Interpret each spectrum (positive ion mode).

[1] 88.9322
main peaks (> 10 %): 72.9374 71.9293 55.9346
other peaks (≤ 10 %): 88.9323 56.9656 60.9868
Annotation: Reads as inorganic or metal-containing ion.

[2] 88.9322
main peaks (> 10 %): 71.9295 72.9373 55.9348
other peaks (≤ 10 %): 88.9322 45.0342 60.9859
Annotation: Reads as inorganic or metal-containing ion.

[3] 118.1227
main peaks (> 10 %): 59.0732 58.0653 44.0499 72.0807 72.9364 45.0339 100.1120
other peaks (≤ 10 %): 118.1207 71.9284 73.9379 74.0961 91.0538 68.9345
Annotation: [M+H]+ of C6H15NO, probably N,N-Diethylethanolamine, CCN(CC)CCO. Likely class: Organonitrogen compounds.
Chance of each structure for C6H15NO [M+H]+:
- N,N-Diethylethanolamine, CCN(CC)CCO, p=0.78
- not listed, p=0.22
Peak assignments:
- m/z 44.0499 C2H6N+ (C4H10O lost)
- m/z 45.0339 C2H5O+ (C4H11N lost)
- m/z 58.0653 C3H8N+ (C3H8O lost)
- m/z 72.0807 C4H10N+ (C2H6O lost)
- m/z 74.0961 C4H12N+ (C2H4O lost)
- m/z 100.1120 C6H14N+ (H2O lost)

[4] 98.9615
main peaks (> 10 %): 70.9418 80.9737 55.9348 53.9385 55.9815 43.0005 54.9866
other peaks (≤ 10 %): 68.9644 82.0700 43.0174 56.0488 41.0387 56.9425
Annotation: Reads as inorganic or metal-containing ion.

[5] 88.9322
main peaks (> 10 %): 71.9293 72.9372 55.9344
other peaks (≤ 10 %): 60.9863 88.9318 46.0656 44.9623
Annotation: Reads as inorganic or metal-containing ion.

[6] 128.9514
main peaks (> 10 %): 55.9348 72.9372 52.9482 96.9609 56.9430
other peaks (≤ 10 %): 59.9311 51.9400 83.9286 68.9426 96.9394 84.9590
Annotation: Reads as inorganic or metal-containing ion.

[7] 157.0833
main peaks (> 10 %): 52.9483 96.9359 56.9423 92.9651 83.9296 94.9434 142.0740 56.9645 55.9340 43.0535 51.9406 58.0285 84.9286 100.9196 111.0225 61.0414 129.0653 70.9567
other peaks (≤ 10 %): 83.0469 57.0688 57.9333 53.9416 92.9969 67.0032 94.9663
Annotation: By mass alone: 129.0653 C5H9N2O2+, 43.0535 C3H7+.

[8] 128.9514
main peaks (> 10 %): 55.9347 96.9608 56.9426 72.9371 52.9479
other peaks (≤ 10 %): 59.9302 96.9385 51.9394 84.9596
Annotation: Reads as inorganic or metal-containing ion.

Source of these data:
Organism: Homo sapiens
MS platform: 6545 Q-TOF LC/MS
Title: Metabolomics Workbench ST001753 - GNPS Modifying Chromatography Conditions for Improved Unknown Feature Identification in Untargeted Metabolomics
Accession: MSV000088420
